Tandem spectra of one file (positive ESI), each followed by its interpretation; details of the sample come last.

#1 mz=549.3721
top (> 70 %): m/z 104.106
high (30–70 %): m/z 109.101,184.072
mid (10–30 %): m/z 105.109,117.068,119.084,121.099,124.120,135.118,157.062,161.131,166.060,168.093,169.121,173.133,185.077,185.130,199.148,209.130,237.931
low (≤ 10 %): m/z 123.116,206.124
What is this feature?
Small ions: 173.133 C13H17+, 123.116 C9H15+, 109.101 C8H13+, 104.106 C5H14NO+. Possible markers: 104.106 (choline). It comes off at 751 s.

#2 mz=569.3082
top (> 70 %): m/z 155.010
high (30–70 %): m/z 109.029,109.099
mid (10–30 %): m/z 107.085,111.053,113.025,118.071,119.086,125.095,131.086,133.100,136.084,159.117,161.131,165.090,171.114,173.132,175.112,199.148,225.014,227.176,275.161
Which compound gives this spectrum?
Small ions: 173.132 C13H17+, 159.117 C12H15+, 131.086 C10H11+, 119.086 C9H11+, 109.029 C6H5O2+. It comes off at 756 s.

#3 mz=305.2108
top (> 70 %): m/z 105.070 [C8H9+]
high (30–70 %): m/z 104.062,109.103,113.961,119.083,129.069 [C10H9+]
mid (10–30 %): m/z 117.070 [C9H9+],123.113,131.086 [C10H11+],133.101,142.073,145.097,173.133 [C13H17+],179.087,233.092
low (≤ 10 %): m/z 171.079
Identity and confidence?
Ion C19H29O3+, likely [M+H]+ of C19H28O3; structure open. (p = 0.83). It comes off at 748 s.
Structure candidates for C19H28O3 [M+H]+, most likely first: 0.39 19-Hydroxytestosterone, CC12CCC3C(CCC4=CC(=O)CCC43CO)C1CCC2O; 0.61 not listed

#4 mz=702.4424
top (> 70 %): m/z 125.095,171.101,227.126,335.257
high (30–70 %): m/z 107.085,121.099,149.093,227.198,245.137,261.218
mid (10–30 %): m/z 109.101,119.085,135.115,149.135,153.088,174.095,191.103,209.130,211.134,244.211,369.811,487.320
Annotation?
Small ions: 109.101 C8H13+, 107.085 C8H11+. It comes off at 745 s.

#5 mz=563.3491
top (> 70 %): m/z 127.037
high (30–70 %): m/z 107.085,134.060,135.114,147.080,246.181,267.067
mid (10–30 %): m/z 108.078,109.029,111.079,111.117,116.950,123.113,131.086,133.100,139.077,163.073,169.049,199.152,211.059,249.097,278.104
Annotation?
Small ions: 131.086 C10H11+, 111.117 C8H15+, 107.085 C8H11+. It comes off at 738 s.

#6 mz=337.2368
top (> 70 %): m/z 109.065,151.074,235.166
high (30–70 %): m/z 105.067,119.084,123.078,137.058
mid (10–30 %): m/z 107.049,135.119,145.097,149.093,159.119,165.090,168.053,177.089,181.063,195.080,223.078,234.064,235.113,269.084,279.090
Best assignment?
Ion formula C20H33O4+; adduct and structure open. Some main peaks are unassigned, so the spectrum may be mixed. It comes off at 748 s.

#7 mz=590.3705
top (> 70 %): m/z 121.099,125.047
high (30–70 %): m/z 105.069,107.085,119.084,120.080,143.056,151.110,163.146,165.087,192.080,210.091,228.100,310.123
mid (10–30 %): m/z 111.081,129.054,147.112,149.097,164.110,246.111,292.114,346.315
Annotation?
Small ions: 147.112 C6H15N2O2+, 105.069 C8H9+. It comes off at 737 s.

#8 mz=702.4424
top (> 70 %): m/z 171.102 [C9H15O3+],245.137 [C12H21O5+]
high (30–70 %): m/z 107.085 [C8H11+],109.098,119.084 [C9H11+],125.096 [C8H13O+],127.037,133.097,145.100 [C11H13+],159.114,201.163 [C15H21+],227.126 [C12H19O4+],335.256 [C21H35O3+],505.353
mid (10–30 %): m/z 113.070,114.097,155.106 [C9H15O2+],187.147 [C14H19+],237.142,251.199 [C16H27O2+],342.210 [C14H32NO8+],593.315
Annotation?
Tentative composition C36H64NO12+. (p = 0.60). It comes off at 753 s.

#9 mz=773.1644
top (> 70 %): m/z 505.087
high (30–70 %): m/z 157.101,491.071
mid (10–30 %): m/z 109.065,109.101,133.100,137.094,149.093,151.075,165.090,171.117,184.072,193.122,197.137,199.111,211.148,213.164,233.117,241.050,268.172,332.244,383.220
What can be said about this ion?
Small ions: 157.101 C12H13+, 109.101 C8H13+. It comes off at 760 s.

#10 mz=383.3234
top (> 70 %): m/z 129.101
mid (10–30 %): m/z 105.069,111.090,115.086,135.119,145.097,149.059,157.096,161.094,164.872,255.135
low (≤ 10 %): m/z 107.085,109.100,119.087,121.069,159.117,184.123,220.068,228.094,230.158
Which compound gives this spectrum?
Small ions: 159.117 C12H15+, 115.086 C5H11N2O+, 105.069 C8H9+. It comes off at 754 s.

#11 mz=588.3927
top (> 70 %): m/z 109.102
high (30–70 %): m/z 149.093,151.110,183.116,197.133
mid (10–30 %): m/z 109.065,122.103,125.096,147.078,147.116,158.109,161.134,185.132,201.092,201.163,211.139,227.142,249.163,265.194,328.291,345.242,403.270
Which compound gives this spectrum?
Small ions: 109.102 C8H13+. It comes off at 736 s.

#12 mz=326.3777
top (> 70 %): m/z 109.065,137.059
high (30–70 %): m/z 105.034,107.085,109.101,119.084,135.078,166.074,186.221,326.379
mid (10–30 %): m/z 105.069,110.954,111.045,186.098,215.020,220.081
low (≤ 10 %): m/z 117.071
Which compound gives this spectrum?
Small ions: 109.101 C8H13+, 107.085 C8H11+, 105.069 C8H9+. It comes off at 748 s.

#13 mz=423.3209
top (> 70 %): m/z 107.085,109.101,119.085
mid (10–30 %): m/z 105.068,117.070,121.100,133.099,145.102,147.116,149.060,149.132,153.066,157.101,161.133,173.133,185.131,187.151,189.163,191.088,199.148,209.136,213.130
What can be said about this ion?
Small ions: 157.101 C12H13+, 145.102 C11H13+, 119.085 C9H11+, 117.070 C9H9+, 109.101 C8H13+, 107.085 C8H11+. It comes off at 759 s.

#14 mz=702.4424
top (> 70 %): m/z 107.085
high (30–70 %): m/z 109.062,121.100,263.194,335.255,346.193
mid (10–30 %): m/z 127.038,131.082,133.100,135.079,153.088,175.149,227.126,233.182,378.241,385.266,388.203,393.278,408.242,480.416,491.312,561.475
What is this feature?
Small ions: 107.085 C8H11+. It comes off at 755 s.

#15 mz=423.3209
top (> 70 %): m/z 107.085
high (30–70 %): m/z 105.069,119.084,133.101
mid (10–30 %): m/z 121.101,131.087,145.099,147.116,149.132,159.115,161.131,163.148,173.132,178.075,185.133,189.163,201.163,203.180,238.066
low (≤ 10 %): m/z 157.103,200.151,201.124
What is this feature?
Small ions: 173.132 C13H17+, 163.148 C12H19+, 147.116 C11H15+, 107.085 C8H11+, 105.069 C8H9+. It comes off at 761 s.

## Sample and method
Species: Oldenlandia diffusa
MS platform: 6545 Q-TOF LC/MS
Preparation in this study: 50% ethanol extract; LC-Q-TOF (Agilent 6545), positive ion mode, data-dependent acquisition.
Material: herbal medicine (traditional Chinese medicine) extract
Extract: 50% ethanol
Title: TCM BHSSC 50% EtOH extract Positive ion data
Repository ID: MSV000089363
